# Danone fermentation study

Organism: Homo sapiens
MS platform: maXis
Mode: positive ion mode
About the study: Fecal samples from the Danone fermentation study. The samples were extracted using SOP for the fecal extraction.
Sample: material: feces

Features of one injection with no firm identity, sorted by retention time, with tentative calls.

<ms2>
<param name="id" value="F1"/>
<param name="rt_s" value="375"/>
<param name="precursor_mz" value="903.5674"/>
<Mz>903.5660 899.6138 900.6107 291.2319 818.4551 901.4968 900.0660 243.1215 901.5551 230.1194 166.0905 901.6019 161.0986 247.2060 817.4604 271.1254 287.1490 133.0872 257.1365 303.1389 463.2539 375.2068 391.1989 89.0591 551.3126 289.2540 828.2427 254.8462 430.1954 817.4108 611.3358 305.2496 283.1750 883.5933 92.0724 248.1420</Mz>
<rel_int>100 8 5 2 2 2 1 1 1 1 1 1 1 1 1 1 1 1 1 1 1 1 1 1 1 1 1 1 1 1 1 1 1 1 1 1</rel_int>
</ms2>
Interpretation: Ion formula probably C45H84NaO16+. Another ion of the same compound would help confirm this.

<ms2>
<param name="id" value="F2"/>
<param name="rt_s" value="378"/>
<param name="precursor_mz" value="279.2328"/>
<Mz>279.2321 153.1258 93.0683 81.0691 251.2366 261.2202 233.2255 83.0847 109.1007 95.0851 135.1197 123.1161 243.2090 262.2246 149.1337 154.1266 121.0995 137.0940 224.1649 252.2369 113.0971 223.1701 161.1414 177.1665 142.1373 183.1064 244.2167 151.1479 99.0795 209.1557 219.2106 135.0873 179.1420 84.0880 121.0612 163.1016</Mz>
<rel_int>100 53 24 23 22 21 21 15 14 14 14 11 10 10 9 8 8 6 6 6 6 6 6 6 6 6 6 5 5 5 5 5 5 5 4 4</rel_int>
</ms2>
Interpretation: The ion is C18H31O2+. This scan alone may not settle the call.

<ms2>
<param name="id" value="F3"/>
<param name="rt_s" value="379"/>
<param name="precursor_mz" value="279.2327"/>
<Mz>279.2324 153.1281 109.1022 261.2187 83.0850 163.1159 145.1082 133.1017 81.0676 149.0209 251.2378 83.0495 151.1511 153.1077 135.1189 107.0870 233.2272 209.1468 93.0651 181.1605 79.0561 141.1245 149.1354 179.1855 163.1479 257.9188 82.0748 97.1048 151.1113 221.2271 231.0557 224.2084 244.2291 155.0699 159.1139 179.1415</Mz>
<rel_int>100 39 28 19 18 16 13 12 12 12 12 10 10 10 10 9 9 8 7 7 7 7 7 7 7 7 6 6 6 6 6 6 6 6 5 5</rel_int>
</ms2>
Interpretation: Precursor loses CO to 251.2378, CH2O2 to 233.2272. Fragments with one fitting formula: 163.1479 C12H19+, 153.1281 C10H17O+, 133.1017 C10H13+, 83.0850 C6H11+, 83.0495 C5H7O+. Formula: undetermined. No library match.

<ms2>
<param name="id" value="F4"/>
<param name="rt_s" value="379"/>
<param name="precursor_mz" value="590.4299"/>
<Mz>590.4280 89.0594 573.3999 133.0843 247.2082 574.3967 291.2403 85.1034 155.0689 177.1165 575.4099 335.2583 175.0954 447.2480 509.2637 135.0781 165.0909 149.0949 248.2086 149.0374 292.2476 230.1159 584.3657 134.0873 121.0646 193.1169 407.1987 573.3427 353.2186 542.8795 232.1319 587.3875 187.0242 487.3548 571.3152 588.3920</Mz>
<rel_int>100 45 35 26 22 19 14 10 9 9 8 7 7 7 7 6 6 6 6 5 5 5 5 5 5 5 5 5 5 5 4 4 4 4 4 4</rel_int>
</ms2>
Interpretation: Ion formula probably C31H60NO9+. This scan alone may not settle the call.

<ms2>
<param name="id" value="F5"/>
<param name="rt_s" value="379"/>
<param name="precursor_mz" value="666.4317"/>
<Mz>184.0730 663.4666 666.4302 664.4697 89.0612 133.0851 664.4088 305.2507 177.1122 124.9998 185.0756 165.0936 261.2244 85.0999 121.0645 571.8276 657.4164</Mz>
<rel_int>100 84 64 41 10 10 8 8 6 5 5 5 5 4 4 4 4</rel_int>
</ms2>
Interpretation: The ion is C33H65NO10P+. This scan alone may not settle the call.

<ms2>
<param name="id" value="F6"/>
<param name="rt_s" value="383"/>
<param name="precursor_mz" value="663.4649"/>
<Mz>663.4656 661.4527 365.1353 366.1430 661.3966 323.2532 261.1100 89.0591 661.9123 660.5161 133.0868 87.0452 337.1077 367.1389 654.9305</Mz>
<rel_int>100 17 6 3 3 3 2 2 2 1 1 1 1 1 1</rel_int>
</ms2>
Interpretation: Ion formula probably C33H68NaO11+. Another ion of the same compound would help confirm this.

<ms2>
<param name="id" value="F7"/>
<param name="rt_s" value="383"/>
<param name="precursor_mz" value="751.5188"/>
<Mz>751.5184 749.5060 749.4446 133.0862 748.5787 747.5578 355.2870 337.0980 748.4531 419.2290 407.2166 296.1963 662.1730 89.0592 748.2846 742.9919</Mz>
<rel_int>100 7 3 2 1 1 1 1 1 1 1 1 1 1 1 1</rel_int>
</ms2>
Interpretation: Ion formula probably C37H76NaO13+. Another ion of the same compound would help confirm this.

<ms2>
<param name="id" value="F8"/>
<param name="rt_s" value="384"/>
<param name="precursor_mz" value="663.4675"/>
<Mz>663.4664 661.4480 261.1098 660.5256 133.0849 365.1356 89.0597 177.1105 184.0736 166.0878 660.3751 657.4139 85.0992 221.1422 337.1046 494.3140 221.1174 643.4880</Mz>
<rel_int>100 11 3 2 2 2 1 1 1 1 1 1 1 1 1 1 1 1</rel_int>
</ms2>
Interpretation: Ion formula probably C33H68NaO11+. Another ion of the same compound would help confirm this.

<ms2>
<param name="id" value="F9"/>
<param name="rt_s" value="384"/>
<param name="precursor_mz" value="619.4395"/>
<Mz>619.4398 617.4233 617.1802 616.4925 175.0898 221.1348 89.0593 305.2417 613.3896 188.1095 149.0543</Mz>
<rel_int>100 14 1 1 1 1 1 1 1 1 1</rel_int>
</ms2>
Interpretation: Ion formula probably C31H64NaO10+. Another ion of the same compound would help confirm this.

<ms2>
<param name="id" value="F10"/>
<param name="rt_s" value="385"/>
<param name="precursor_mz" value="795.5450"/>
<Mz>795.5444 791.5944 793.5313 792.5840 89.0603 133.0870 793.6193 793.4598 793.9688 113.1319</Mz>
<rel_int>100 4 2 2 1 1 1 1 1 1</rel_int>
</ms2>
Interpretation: Ion formula probably C39H80NaO14+. Another ion of the same compound would help confirm this.

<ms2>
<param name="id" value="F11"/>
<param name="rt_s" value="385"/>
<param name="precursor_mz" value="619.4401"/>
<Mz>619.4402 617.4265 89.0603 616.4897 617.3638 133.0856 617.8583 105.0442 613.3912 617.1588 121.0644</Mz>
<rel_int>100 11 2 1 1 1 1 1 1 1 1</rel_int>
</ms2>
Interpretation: Ion formula probably C31H64NaO10+. Another ion of the same compound would help confirm this.

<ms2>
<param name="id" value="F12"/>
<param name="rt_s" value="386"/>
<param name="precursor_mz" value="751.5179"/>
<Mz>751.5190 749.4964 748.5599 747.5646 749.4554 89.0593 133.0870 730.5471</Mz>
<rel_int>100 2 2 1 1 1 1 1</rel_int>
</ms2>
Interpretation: Ion formula probably C37H76NaO13+. Another ion of the same compound would help confirm this.

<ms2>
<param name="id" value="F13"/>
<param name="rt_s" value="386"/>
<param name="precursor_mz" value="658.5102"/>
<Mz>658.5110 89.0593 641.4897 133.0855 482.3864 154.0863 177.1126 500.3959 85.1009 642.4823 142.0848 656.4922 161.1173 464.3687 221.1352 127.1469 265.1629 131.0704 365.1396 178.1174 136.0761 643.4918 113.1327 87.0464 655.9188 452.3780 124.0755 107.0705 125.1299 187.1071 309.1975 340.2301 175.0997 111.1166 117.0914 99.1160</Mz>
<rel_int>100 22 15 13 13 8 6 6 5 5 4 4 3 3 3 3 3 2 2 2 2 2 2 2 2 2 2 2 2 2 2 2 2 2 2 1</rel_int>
<assignment>"C33H72NO11+ precursor" "C4H9O2+" "" "C6H13O3+" "" "C8H12NO2+" "C8H17O4+" "" "C6H13+" "" "" "" "C8H17O3+" "" "" "" "C12H25O6+" "C6H11O3+" "" "" "" "" "C8H17+" "" "" "" "" "C4H11O3+" "" "" "" "" "" "C8H15+" "C6H13O2+" "C7H15+"</assignment>
</ms2>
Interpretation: Ion formula probably C33H72NO11+. (p = 0.68)

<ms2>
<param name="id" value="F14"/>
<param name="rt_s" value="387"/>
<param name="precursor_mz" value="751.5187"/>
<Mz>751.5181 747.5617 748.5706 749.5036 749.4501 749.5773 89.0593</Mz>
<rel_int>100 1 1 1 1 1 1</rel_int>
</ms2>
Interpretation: Ion formula probably C37H76NaO13+. Another ion of the same compound would help confirm this.

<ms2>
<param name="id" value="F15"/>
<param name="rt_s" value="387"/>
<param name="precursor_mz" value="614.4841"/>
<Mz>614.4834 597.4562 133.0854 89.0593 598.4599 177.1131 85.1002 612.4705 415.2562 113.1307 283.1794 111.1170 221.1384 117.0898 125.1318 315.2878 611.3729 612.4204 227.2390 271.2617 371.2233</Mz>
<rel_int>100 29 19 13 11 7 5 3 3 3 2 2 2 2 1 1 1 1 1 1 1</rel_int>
<assignment>"C31H68NO10+ precursor" "C31H65O10+ (loss of NH3)" "C6H13O3+" "C4H9O2+" "" "" "C6H13+" "" "" "" "" "C8H15+" "C10H21O5+" "" "C9H17+" "C19H39O3+" "" "" "" "C17H35O2+" ""</assignment>
</ms2>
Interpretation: [M+NH4]+ of C31H64O10; a weak lead is CCCCCCCCCCCCCOCCOCCOCCOCCOCCOCCOCCOCCOCCO or something close to it. Likely class: Organooxygen compounds. (p = 0.51).
Possible structures for C31H64O10 [M+NH4]+ (probability): CCCCCCCCCCCCCOCCOCCOCCOCCOCCOCCOCCOCCOCCO: 37%; CC(C)CCCCCCCCCCOCCOCCOCCOCCOCCOCCOCCOCCOCCO: 6%; CCCCCCCCCCC(C)COCCOCCOCCOCCOCCOCCOCCOCCOCCO: 4%; something else: 53%

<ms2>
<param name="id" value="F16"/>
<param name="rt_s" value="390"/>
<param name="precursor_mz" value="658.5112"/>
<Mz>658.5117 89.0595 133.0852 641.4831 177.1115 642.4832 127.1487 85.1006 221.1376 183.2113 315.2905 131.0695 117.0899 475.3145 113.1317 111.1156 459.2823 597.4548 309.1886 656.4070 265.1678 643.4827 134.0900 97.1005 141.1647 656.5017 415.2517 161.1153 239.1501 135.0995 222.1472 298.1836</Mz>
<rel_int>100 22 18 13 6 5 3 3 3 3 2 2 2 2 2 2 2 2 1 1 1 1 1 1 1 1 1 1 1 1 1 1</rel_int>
<assignment>"C33H72NO11+ precursor" "C4H9O2+" "C6H13O3+" "C33H69O11+ (loss of NH3)" "C8H17O4+" "" "C9H19+" "C6H13+" "C10H21O5+" "C13H27+" "C19H39O3+" "C6H11O3+" "C6H13O2+" "" "C8H17+" "" "" "C31H65O10+ (loss of C2H7NO)" "C14H29O7+" "" "" "" "" "C7H13+" "" "" "C18H39O10+" "" "" "" "C13H20NO2+" ""</assignment>
</ms2>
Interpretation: [M+NH4]+ of C33H68O11; a weak lead is C13-Alcohol-10-ethoxylate, CCCCCCCCCCCCCOCCOCCOCCOCCOCCOCCOCCOCCOCCOCCO or something close to it. Likely class: Organooxygen compounds. (p = 0.52).
Possible structures for C33H68O11 [M+NH4]+ (probability): C13-Alcohol-10-ethoxylate, CCCCCCCCCCCCCOCCOCCOCCOCCOCCOCCOCCOCCOCCOCCO: 40%; CC(C)CCCCCCCCCCOCCOCCOCCOCCOCCOCCOCCOCCOCCOCCO: 7%; something else: 53%
